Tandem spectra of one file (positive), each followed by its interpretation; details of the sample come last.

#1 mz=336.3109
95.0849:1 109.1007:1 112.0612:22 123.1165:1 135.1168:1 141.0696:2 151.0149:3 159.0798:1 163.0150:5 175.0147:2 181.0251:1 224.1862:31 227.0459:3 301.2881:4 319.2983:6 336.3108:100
Tentatively CC(C)(C)CC(C)(C)Nc1ncnc(NC(C)(C)CC(C)(C)C)n1 (C19H37N5, [M+H]+). Confidence 0.65. Elutes at 1436 s.
Structure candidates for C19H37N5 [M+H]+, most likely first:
CC(C)(C)CC(C)(C)Nc1ncnc(NC(C)(C)CC(C)(C)C)n1: 65%
2-N,4-N-bis(2-ethylhexyl)-1,3,5-triazine-2,4-diamine, CCCCC(CC)CNc1ncnc(NCC(CC)CCCC)n1: 6%
CCC(C)(C)C(C)(C)Nc1ncnc(NC(C)(C)C(C)(C)CC)n1: 5%
none of these: 24%
Peak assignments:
m/z 141.0696 C11H9+
m/z 224.1862 C11H22N5+
m/z 336.3108 C19H38N5+ (precursor)

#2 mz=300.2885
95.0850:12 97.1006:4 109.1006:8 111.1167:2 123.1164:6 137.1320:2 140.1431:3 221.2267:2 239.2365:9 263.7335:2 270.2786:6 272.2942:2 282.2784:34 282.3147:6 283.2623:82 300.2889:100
Tentatively Palmitoylethanolamide, CCCCCCCCCCCCCCCC(=O)NCCO or a related isomer (C18H37NO2, [M+H]+). Confidence 0.59. Elutes at 1408 s.
Structure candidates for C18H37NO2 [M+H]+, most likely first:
Palmitoylethanolamide, CCCCCCCCCCCCCCCC(=O)NCCO: 59%
2-aminoethyl hexadecanoate, CCCCCCCCCCCCCCCC(=O)OCCN: 3%
none of these: 38%
Peak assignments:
m/z 95.0850 C7H11+
m/z 97.1006 C7H13+
m/z 109.1006 C8H13+
m/z 123.1164 C9H15+
m/z 239.2365 C16H31O+ (loss of C2H7NO)
m/z 270.2786 C17H36NO+ (loss of CH2O)
m/z 282.2784 C18H36NO+ (loss of H2O)
m/z 283.2623 C18H35O2+ (loss of NH3)
m/z 300.2889 C18H38NO2+ (precursor)

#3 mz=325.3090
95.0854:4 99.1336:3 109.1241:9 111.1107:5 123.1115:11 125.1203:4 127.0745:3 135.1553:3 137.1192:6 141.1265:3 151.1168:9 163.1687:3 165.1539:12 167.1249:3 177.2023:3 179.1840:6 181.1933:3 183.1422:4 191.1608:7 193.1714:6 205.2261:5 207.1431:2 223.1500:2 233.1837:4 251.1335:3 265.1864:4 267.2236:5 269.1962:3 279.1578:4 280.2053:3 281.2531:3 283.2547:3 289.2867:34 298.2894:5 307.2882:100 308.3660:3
Ion formula C21H41O2+; adduct and structure open. This scan alone may not settle the call. Much of the strong signal is not assigned to this ion. Elutes at 1401 s.

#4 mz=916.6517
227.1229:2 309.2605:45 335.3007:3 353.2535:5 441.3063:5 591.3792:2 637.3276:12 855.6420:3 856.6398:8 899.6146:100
Best ion formula, uncertain: C46H94NO16+. This scan alone may not settle the call. Elutes at 1377 s.

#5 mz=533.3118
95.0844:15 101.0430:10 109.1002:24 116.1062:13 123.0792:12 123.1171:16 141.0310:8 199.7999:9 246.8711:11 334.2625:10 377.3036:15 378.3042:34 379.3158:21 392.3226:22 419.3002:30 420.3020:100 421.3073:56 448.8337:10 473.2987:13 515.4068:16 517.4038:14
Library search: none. No confident formula. Fragments with one fitting formula: 123.1171 C9H15+, 109.1002 C8H13+, 95.0844 C7H11+. Elutes at 1439 s.

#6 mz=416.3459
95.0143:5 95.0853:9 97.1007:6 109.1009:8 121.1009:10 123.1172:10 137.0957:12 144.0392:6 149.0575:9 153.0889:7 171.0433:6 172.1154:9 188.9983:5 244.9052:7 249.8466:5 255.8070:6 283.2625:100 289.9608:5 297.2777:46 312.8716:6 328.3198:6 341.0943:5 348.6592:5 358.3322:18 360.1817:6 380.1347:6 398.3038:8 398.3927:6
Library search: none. Formula candidates: C22H46N3O4+ (score 0.19, explains 62%). Fragments with one fitting formula: 137.0957 C9H13O+, 121.1009 C9H13+, 109.1009 C8H13+, 97.1007 C7H13+, 95.0853 C7H11+. Elutes at 1353 s.

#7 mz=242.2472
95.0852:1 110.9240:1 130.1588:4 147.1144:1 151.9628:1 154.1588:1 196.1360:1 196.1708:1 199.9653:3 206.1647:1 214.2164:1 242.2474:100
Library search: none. No confident formula. Mass differences fit C2H4 to 214.2164. Fragments with one fitting formula: 154.1588 C10H20N+, 130.1588 C8H20N+. Elutes at 1390 s.

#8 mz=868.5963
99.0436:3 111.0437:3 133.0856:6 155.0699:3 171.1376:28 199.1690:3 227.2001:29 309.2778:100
Likely formula C44H82O15 ([M+NH4]+, ion C44H86NO15+). Confidence 0.74. Elutes at 1398 s.
Structure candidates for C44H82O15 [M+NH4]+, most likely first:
CCCCCCCCC=CCCCCCCCC(=O)OCCOCCOCCOCCOCCOCCOCCOCCOCCOCCOC(=O)CCCCC(=O)O (in silico): 17%
none of these: 83%
Peak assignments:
m/z 133.0856 C6H13O3+
m/z 171.1376 C10H19O2+
m/z 227.2001 C14H27O2+
m/z 309.2778 C20H37O2+

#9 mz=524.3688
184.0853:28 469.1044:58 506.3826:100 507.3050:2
Best ion formula, uncertain: C26H55NO7P+. Much of the strong signal is not assigned to this ion. Elutes at 1352 s.

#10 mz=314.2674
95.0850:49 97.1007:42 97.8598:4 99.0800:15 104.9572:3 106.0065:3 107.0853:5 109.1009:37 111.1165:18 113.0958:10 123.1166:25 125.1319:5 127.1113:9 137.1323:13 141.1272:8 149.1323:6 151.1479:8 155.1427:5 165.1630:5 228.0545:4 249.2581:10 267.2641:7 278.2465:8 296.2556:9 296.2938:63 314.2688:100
Likely formula C18H35NO3 ([M+H]+, ion C18H36NO3+). Confidence 0.80. Elutes at 1392 s.
Peak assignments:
m/z 95.0850 C7H11+
m/z 97.1007 C7H13+
m/z 99.0800 C6H11O+
m/z 107.0853 C8H11+
m/z 109.1009 C8H13+
m/z 111.1165 C8H15+
m/z 113.0958 C7H13O+
m/z 123.1166 C9H15+
m/z 125.1319 C9H17+
m/z 127.1113 C8H15O+
m/z 137.1323 C10H17+
m/z 141.1272 C9H17O+
m/z 149.1323 C11H17+
m/z 151.1479 C11H19+
m/z 155.1427 C10H19O+
m/z 165.1630 C12H21+
m/z 278.2465 C18H32NO+ (loss of 2 H2O)
m/z 314.2688 C18H36NO3+ (precursor)

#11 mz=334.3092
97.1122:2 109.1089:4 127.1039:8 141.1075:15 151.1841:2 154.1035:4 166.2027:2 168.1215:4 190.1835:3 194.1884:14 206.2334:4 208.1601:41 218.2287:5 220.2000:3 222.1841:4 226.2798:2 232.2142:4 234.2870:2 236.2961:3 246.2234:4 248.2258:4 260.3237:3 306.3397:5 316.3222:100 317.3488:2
Ion formula C22H40NO+; adduct and structure open. This scan alone may not settle the call. Much of the strong signal is not assigned to this ion. Elutes at 1400 s.

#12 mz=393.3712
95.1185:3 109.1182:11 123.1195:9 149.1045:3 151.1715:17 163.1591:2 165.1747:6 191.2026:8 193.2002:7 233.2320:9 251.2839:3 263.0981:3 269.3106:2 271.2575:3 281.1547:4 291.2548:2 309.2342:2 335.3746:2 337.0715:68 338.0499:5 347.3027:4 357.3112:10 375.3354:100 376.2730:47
Best ion formula, uncertain: C26H49O2+. This scan alone may not settle the call. Much of the strong signal is not assigned to this ion. Elutes at 1397 s.

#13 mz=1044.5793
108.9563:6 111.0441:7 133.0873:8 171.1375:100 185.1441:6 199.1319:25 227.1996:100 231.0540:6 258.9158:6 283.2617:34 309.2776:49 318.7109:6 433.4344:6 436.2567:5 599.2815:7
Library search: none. No confident formula. Fragments with one fitting formula: 171.1375 C10H19O2+, 111.0441 C6H7O2+. Elutes at 1440 s.

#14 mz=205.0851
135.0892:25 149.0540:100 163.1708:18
Ion formula C12H13O3+; adduct and structure open. This scan alone may not settle the call. Much of the strong signal is not assigned to this ion. Elutes at 1447 s.

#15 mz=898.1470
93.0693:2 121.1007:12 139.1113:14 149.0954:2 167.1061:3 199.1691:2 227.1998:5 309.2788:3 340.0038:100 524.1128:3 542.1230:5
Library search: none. No confident formula. Fragments with one fitting formula: 139.1113 C9H15O+, 121.1007 C9H13+. Elutes at 1424 s.

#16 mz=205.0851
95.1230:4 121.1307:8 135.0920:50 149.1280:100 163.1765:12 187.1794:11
Ion formula C12H13O3+; adduct and structure open. This scan alone may not settle the call. Much of the strong signal is not assigned to this ion. Elutes at 1383 s.

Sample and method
Organism: Homo sapiens
Mass spectrometer: LTQ Orbitrap Velos
Study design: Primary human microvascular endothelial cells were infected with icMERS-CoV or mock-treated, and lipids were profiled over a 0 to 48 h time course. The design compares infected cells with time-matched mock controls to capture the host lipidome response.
This injection: treatment: mock infection; time: 36 h; material: primary human microvascular endothelial cells; method: lipidomics, positive mode, HSS T3 column, LTQ Orbitrap Velos; extract: MPLEx chloroform phase (lipids)
Project: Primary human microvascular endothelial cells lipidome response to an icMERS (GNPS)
